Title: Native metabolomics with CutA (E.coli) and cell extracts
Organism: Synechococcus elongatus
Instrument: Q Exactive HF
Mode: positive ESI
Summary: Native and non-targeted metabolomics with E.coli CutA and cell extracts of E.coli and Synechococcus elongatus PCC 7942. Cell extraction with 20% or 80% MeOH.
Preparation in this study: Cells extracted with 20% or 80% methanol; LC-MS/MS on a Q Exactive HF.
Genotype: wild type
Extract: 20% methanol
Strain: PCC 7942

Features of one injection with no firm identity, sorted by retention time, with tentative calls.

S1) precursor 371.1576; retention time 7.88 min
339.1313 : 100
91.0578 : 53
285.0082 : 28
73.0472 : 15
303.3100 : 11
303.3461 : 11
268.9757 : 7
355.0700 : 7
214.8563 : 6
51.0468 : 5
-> The ion is C18H24N2NaO5+. This ion alone may not settle the call. Much of the strong signal is not assigned to this ion.

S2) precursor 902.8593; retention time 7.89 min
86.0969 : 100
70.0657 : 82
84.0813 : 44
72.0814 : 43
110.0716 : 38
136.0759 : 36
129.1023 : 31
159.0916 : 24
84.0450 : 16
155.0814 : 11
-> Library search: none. Formula: undetermined. By mass alone: 159.0916 C10H11N2+, 155.0814 C7H11N2O2+, 136.0759 C8H10NO+, 129.1023 C6H13N2O+, 110.0716 C5H8N3+, 86.0969 C5H12N+, 84.0813 C5H10N+, 84.0450 C4H6NO+. Commonly read as 159.0916 (tryptophan immonium), 136.0759 (tyrosine immonium), 110.0716 (histidine immonium), though other structures fit.

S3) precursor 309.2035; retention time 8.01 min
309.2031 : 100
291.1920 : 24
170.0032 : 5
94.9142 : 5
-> Ion formula probably C16H30NaO4+.
